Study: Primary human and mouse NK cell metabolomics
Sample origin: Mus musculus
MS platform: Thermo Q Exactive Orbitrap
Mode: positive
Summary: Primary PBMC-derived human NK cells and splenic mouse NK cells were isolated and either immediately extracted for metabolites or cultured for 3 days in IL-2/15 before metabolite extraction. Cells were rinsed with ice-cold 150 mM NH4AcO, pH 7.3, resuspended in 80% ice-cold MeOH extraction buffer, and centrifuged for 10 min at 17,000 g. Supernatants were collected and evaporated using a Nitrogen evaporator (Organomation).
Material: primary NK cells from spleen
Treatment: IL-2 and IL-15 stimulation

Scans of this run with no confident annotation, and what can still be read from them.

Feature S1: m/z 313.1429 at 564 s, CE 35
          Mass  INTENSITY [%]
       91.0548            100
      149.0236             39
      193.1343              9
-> Main product ions: 149.0236 C8H5O3+, 91.0548 C7H7+. [M+H]+ of C19H20O4; probably Benzyl butyl phthalate, CCCCOC(=O)c1ccccc1C(=O)OCc1ccccc1 or a near isomer. Class: Benzene and substituted derivatives. Estimated probability 0.86.
Chance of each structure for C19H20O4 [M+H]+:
Benzyl butyl phthalate, CCCCOC(=O)c1ccccc1C(=O)OCc1ccccc1 (0.86)
something else (0.14)

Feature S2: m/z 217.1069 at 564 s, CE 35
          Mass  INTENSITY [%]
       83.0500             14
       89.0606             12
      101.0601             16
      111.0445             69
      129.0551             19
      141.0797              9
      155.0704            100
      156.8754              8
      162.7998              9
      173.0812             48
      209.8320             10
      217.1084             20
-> [M+H]+ of C10H16O5; a weak lead is Lactone G (AA-DEG), O=C1CCCCC(=O)OCCOCCO1 or something close to it. Estimated probability 0.61.
Chance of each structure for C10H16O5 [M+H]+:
Lactone G (AA-DEG), O=C1CCCCC(=O)OCCOCCO1 (0.30)
something else (0.70)

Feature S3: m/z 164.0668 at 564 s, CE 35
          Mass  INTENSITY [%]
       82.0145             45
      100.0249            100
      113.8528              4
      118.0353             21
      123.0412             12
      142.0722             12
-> Probably not a sample metabolite as such: magnesium adduct ion, MgC6H10N3O+. Estimated probability 0.56.

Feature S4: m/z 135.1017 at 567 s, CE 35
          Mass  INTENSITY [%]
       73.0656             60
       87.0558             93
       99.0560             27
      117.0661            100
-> The ion is C6H15O3+. Much of the strong signal is not assigned to this ion.

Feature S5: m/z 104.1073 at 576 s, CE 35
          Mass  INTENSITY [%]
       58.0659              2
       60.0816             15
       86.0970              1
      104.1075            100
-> The ion is C5H14NO+. Class: Organonitrogen compounds. This scan alone may not settle the call. Estimated probability 0.98.

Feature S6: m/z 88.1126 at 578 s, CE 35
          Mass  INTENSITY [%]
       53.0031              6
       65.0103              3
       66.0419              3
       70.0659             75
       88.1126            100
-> Best ion formula, uncertain: C5H14N+.

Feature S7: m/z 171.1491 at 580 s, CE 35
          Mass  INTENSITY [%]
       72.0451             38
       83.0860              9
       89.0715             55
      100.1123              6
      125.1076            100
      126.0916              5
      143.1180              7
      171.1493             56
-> Likely formula C9H18N2O ([M+H]+, ion C9H19N2O+). Estimated probability 0.79.

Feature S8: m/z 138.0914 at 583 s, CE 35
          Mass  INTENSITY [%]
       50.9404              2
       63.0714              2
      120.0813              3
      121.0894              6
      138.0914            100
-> Likely formula C8H11NO ([M+H]+, ion C8H12NO+). Estimated probability 0.89.
Chance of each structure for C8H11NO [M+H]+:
N-(2-ethenylcyclohex-2-en-1-ylidene)hydroxylamine, C=CC1=CCCCC1=NO (0.10)
N-(2,6-dimethylphenyl)hydroxylamine, Cc1cccc(C)c1NO (0.05)
N-methyl-N-(2-methylphenyl)hydroxylamine, Cc1ccccc1N(C)O (0.04)
something else (0.81)

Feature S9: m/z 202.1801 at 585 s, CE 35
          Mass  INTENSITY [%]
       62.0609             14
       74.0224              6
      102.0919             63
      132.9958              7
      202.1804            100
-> Main product ions: 102.0919 C5H12NO+, 74.0224 C2H4NO2+, 62.0609 C2H8NO+. Likely 4-Hydroxy-1-(2-hydroxyethyl)-2,2,6,6-tetramethylpiperidine, CC1(C)CC(O)CC(C)(C)N1CCO (C11H23NO2, [M+H]+). Estimated probability 0.81.
Chance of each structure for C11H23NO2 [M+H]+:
4-Hydroxy-1-(2-hydroxyethyl)-2,2,6,6-tetramethylpiperidine, CC1(C)CC(O)CC(C)(C)N1CCO (0.81)
something else (0.19)

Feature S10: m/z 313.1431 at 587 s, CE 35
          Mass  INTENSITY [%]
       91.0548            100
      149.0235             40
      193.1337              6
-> [M+H]+ of C19H20O4; probably Benzyl butyl phthalate, CCCCOC(=O)c1ccccc1C(=O)OCc1ccccc1 or a near isomer. Class: Benzene and substituted derivatives. Estimated probability 0.86.
Chance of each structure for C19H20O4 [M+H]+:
Benzyl butyl phthalate, CCCCOC(=O)c1ccccc1C(=O)OCc1ccccc1 (0.86)
something else (0.14)

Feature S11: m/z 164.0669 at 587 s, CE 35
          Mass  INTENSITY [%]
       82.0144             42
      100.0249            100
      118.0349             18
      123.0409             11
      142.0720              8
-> Probably not a sample metabolite as such: magnesium adduct ion, MgC6H10N3O+. Estimated probability 0.56.

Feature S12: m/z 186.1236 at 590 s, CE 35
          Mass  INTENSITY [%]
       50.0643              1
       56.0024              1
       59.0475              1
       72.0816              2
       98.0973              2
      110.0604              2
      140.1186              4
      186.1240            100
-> Fragment formulas: 140.1186 C7H14N3+, 110.0604 C6H8NO+, 98.0973 C6H12N+. Likely formula C8H15N3O2 ([M+H]+, ion C8H16N3O2+). Class: Carboxylic acids and derivatives. Estimated probability 0.71.
Chance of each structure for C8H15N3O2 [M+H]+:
CC(C)C(NC1=NCCN1)C(=O)O (in silico) (0.14)
2-(2-amino-5,6-dihydro-4H-pyrimidin-1-yl)butanoic acid, CCC(C(=O)O)N1CCCN=C1N (0.03)
something else (0.83)

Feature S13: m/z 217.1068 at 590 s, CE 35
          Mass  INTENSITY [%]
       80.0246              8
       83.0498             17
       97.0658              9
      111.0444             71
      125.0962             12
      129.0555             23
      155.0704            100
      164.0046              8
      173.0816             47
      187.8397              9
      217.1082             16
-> Fragment formulas: 173.0816 C8H13O4+, 155.0704 C8H11O3+, 111.0444 C6H7O2+. Likely formula C10H16O5 ([M+H]+, ion C10H17O5+). Estimated probability 0.80.
Chance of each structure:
Lactone G (AA-DEG), O=C1CCCCC(=O)OCCOCCO1 as [M+H]+ (0.30)
bis(2-hydroxyethyl) hexanedioate, O=C(CCCCC(=O)OCCO)OCCO as [M+H-H2O]+ (0.17)
something else (0.53)

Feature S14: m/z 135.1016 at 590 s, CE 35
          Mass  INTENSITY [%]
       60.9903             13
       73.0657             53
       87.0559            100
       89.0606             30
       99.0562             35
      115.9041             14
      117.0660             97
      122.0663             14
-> The ion is C6H15O3+. Much of the strong signal is not assigned to this ion.

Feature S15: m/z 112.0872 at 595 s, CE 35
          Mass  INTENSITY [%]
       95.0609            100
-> Likely formula C5H9N3 ([M+H]+, ion C5H10N3+). Estimated probability 0.84.
Chance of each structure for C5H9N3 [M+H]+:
Histamine, NCCc1c[nH]cn1 (0.41)
Betazole, NCCc1ccn[nH]1 (0.05)
something else (0.54)

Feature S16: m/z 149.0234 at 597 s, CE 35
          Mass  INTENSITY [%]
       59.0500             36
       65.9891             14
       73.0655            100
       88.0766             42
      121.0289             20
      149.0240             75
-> Precursor loses CO to 121.0289.
